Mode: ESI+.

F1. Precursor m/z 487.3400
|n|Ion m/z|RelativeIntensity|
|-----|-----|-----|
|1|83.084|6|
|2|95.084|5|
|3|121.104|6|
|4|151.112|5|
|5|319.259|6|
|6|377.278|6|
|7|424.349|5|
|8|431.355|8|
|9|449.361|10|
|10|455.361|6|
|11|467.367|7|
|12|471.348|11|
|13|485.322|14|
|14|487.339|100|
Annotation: Best ion formula, uncertain: C30H47O5+. This scan alone may not settle the call. Retention 9.0 min.

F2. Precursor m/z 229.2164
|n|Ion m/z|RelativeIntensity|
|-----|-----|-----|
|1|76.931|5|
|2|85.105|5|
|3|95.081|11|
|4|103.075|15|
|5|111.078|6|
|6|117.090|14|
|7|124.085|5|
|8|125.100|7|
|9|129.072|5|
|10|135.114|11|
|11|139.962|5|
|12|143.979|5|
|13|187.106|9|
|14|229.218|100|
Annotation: Low-mass fragments fit 117.090 C6H13O2+, 103.075 C5H11O2+. Retention 9.0 min.

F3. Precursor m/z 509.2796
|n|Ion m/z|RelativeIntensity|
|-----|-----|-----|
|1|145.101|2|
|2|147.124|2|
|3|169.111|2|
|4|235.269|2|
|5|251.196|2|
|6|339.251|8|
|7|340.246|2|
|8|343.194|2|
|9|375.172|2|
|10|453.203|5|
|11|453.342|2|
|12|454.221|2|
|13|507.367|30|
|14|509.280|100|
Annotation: Best ion formula, uncertain: C29H43NaO4P+. Another ion of the same compound would help confirm this. Retention 9.1 min.

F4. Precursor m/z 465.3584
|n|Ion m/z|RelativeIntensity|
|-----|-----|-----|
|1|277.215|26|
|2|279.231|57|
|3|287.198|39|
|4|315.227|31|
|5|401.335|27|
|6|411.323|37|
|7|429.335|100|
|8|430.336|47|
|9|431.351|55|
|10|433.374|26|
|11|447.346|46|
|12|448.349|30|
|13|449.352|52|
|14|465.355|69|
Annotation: Ion formula C28H49O5+; adduct and structure open. This scan alone may not settle the call. Retention 9.1 min.

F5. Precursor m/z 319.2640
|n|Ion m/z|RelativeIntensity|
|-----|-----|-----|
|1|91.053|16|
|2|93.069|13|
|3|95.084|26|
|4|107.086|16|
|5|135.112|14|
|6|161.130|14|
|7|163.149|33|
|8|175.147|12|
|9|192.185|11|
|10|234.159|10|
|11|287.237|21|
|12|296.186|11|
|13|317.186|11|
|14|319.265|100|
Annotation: Neutral losses: CH4O to 287.237. Retention 9.2 min.

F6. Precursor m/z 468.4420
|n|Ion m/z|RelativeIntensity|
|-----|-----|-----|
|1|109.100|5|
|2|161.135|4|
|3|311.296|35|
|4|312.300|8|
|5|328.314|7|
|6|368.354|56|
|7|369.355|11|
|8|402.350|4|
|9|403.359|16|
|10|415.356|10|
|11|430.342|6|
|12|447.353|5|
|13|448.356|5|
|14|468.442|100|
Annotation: Ion formula C29H58NO3+; adduct and structure open. This scan alone may not settle the call. Retention 9.1 min.

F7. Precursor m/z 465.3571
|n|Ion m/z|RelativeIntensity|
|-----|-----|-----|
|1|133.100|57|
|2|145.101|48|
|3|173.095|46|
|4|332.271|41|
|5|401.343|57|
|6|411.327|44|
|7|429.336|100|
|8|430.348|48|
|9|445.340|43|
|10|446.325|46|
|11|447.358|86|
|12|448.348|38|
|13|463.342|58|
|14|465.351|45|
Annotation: Best ion formula, uncertain: C28H49O5+. Retention 9.0 min.

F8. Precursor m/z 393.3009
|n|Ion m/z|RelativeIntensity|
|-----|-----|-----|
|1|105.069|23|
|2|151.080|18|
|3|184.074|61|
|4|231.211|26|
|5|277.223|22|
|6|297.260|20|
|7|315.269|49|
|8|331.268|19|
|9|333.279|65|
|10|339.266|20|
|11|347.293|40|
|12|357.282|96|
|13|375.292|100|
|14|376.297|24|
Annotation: Neutral losses: C2H4O2 to 333.279. Retention 9.2 min.

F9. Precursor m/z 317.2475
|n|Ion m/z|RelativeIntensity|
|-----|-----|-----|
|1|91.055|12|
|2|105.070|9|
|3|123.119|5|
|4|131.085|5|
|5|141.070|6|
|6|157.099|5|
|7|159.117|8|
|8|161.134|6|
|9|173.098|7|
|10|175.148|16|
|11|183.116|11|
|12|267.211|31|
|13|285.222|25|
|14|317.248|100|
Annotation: C21H33O2+; most likely C21H32O2 as [M+H]+. No structure assigned. Retention 9.0 min.

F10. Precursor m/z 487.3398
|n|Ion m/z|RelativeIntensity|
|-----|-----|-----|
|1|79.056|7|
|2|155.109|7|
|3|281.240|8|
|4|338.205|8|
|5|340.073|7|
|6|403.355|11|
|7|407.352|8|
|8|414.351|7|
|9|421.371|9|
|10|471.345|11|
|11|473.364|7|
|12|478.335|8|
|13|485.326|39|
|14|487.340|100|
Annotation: Best ion formula, uncertain: C30H47O5+. This scan alone may not settle the call. Retention 9.0 min.

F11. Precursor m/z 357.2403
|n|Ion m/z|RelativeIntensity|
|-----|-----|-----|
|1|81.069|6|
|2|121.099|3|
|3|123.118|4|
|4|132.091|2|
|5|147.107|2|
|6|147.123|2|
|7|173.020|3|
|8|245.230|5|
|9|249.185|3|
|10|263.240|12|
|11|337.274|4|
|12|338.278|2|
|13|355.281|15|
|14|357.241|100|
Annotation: Low-mass fragments fit 81.069 C6H9+. Retention 9.0 min.

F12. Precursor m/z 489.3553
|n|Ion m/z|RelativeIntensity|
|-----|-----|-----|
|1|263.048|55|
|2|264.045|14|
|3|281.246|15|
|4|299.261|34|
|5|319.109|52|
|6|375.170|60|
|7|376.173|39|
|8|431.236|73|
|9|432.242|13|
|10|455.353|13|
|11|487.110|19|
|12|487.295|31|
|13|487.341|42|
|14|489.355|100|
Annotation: Best ion formula, uncertain: C28H50NaO5+. This scan alone may not settle the call. Some main peaks are unassigned, so the spectrum may be mixed. Retention 9.2 min.

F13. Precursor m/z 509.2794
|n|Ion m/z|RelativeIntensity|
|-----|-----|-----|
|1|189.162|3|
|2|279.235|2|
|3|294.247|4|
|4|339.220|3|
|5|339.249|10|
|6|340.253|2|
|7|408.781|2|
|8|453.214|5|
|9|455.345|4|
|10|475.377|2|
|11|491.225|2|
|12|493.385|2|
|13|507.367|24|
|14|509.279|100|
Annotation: Best ion formula, uncertain: C29H43NaO4P+. Another ion of the same compound would help confirm this. Retention 9.1 min.

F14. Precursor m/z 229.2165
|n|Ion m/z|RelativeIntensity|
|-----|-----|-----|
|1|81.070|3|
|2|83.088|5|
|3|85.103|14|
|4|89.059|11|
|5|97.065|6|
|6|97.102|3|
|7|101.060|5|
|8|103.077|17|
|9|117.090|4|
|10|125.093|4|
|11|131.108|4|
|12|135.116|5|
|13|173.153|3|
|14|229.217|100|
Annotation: Ion formula C14H29O2+; adduct and structure open. This scan alone may not settle the call. Retention 9.0 min.

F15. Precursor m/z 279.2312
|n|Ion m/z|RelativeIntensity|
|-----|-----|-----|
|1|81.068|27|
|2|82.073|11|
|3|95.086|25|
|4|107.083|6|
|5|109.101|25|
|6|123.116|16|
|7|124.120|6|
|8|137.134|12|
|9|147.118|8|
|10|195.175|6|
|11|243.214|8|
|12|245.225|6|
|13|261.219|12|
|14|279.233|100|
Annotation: Neutral losses: H2O to 261.219. Low-mass fragments fit 109.101 C8H13+. Retention 9.0 min.

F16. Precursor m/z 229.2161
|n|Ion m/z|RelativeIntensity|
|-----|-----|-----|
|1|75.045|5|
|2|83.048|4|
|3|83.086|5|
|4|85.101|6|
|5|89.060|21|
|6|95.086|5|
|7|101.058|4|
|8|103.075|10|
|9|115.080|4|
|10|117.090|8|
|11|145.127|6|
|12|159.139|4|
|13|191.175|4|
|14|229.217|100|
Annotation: Ion formula C14H29O2+; adduct and structure open. Retention 9.0 min.

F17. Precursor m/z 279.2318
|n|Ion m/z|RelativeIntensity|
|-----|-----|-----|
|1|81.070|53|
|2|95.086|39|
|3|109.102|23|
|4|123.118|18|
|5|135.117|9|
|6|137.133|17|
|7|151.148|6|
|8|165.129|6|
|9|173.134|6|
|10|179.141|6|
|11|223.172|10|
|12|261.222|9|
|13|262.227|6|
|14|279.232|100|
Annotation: Likely the lipid FA 18:3 (C18H30O2, [M+H]+). Retention 9.0 min.
Assigned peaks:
  81.070 = C6H9+
  95.086 = C7H11+
  109.102 = C8H13+
  135.117 = C10H15+
  137.133 = C10H17+
  151.148 = C11H19+
  279.232 = precursor

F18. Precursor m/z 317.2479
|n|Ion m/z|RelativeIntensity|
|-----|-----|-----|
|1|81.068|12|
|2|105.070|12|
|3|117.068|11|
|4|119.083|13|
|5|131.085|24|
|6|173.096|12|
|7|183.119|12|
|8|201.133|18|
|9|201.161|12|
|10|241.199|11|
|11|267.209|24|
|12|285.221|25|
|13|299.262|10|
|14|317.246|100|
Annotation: Ion formula C21H33O2+; adduct and structure open. Retention 9.0 min.

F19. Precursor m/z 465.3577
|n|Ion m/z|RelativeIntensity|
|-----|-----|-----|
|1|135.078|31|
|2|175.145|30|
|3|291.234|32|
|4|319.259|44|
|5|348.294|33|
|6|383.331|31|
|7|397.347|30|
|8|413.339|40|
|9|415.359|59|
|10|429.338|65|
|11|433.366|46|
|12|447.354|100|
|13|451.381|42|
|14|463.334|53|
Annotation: Ion formula C28H49O5+; adduct and structure open. This scan alone may not settle the call. Some main peaks are unassigned, so the spectrum may be mixed. Retention 9.0 min.

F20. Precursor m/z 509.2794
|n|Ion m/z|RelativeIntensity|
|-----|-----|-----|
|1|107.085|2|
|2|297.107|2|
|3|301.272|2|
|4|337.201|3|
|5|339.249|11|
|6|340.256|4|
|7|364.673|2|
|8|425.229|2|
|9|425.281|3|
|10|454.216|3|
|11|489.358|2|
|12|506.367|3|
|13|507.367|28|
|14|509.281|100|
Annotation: Low-mass fragments fit 107.085 C8H11+. Retention 9.1 min.

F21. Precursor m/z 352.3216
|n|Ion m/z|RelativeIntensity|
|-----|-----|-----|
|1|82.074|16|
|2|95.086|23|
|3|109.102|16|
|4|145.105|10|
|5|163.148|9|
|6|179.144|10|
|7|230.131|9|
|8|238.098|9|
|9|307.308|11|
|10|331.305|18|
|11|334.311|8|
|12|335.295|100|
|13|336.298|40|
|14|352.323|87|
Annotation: Low-mass fragments fit 163.148 C12H19+, 95.086 C7H11+. Retention 9.1 min.

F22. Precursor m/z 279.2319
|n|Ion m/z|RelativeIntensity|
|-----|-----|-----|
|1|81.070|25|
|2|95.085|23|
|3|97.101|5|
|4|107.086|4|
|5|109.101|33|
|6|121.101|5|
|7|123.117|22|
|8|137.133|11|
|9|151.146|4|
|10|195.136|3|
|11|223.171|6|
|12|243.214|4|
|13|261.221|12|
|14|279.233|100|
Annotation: Likely the lipid FA 18:3 (C18H30O2, [M+H]+). Retention 9.0 min.
Assigned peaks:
  81.070 = C6H9+
  95.085 = C7H11+
  97.101 = C7H13+
  107.086 = C8H11+
  109.101 = C8H13+
  121.101 = C9H13+
  123.117 = C9H15+
  137.133 = C10H17+
  261.221 = C18H29O+
  279.233 = precursor

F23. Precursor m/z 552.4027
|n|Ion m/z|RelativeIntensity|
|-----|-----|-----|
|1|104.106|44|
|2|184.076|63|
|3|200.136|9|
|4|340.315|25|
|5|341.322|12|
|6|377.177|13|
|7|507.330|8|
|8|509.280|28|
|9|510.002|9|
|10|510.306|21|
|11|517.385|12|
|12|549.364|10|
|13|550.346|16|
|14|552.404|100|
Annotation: A weak lead: LPC 20:0, C28H58NO7P, [M+H]+. Retention 9.2 min.

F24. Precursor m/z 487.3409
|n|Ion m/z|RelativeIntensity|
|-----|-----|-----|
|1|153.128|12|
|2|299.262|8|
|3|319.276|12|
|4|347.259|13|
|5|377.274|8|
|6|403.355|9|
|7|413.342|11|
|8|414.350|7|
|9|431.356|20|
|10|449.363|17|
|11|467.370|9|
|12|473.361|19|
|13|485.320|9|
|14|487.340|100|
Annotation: Best ion formula, uncertain: C30H47O5+. This scan alone may not settle the call. Retention 9.0 min.

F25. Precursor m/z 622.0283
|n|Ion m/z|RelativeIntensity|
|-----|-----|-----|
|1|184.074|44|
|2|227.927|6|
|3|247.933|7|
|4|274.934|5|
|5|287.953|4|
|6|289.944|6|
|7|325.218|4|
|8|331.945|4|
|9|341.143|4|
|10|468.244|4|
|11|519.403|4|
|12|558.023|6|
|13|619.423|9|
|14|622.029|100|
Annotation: No confident match or formula. Retention 9.2 min.

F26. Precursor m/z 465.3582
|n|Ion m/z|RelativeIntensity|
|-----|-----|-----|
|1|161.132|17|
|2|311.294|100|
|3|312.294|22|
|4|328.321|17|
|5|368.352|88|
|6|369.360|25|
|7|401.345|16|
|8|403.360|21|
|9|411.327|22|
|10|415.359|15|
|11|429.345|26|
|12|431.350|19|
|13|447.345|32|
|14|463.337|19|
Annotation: Best ion formula, uncertain: C28H49O5+. Retention 9.1 min.

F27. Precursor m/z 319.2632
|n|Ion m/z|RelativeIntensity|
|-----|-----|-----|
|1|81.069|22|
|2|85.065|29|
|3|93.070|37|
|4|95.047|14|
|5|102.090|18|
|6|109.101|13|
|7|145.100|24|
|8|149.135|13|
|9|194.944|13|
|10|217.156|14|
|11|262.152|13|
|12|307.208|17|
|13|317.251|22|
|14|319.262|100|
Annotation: Ion formula C21H35O2+; adduct and structure open. Retention 9.2 min.

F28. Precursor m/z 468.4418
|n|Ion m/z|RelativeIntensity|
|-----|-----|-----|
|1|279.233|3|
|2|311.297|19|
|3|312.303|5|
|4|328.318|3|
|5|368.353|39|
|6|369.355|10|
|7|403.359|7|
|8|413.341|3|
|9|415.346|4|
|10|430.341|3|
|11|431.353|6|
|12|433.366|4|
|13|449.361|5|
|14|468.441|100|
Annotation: Best ion formula, uncertain: C29H58NO3+. Retention 9.2 min.

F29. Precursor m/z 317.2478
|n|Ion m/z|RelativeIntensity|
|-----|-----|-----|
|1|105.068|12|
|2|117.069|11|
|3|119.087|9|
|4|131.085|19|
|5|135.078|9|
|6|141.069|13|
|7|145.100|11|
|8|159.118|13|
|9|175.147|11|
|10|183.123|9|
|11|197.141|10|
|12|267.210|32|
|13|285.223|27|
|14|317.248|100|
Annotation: Ion formula C21H33O2+; adduct and structure open. Retention 9.0 min.

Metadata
Species: Homo sapiens
Acquired on: maXis 4G
Preparation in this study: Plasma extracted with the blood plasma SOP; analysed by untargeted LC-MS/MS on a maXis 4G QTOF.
Clinical group: liver cirrhosis
Material: blood plasma
Title: Nobel twin study blood plasma
